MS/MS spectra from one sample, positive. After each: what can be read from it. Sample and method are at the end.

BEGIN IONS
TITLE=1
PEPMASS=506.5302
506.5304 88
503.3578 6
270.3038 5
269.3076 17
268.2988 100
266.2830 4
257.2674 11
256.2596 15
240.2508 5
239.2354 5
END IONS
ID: [M+H]+ of C34H67NO; a weak lead is N-[(Z)-octadec-9-enyl]hexadecanamide, CCCCCCCCC=CCCCCCCCCNC(=O)CCCCCCCCCCCCCCC or something close to it. Retention 709 s.
Structure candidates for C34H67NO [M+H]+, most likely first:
N-[(Z)-octadec-9-enyl]hexadecanamide, CCCCCCCCC=CCCCCCCCCNC(=O)CCCCCCCCCCCCCCC 55%
none of these 45%
Peak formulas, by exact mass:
239.2354: C16H31O+
266.2830: C18H36N+
268.2988: C18H38N+
506.5304: C34H68NO+ (precursor)

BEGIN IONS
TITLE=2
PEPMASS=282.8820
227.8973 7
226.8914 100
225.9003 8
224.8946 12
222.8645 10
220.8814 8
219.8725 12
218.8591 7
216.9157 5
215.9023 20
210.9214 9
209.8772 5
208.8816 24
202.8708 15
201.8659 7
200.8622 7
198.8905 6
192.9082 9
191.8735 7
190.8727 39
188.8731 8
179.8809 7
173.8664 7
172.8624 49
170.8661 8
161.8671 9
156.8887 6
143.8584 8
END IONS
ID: Reads as inorganic or metal-containing ion. Retention 744 s.

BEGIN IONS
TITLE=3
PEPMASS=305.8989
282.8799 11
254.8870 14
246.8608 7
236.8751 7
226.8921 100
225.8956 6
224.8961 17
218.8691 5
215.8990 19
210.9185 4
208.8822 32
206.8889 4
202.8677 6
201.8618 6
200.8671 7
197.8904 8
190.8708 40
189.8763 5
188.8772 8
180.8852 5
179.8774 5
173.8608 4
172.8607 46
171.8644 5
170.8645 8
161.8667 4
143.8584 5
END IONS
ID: Reads as inorganic or metal-containing ion. Retention 741 s.

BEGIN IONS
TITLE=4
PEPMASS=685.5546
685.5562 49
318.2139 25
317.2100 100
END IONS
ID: Tentative composition C45H74NaO3+. Another ion of the same compound would help confirm this. Retention 703 s.

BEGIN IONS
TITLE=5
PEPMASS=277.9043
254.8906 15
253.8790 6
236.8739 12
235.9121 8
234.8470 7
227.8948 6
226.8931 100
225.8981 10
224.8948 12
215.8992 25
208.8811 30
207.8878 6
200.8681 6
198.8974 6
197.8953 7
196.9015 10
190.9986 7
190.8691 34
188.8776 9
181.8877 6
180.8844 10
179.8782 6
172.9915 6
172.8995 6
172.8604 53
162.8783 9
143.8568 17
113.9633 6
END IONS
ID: Reads as inorganic or metal-containing ion. Retention 746 s.

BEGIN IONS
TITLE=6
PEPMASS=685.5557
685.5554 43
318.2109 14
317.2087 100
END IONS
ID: [M+Na]+ of C45H74O3; a weak lead is CCCc1oc(CCCCCCCCC(=O)OC2CCC3(C)C(=CCC4C3CCC3(C)C(C(C)CCCC(C)C)CCC43)C2)c(C)c1C or something close to it. Likely class: Steroids and steroid derivatives. Retention 699 s.

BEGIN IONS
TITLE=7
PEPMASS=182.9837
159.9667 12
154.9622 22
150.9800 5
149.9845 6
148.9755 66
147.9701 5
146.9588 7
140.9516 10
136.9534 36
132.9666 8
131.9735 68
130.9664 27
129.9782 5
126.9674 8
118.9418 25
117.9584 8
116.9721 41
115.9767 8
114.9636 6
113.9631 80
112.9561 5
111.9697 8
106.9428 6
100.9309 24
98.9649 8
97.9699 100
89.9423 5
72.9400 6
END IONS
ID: Reads as inorganic or metal-containing ion. Retention 745 s.

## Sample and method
Organism: Mus musculus
Acquired on: impact
Sample: extract: methanol-water (1:1); material: caecum tissue; health: colorectal cancer; method: C18 RP-UHPLC, Bruker Maxis Impact, positive ESI
Dataset: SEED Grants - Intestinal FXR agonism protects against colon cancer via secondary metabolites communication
Keywords: SEED Grants, Mouse, GNPS, Metabolomics
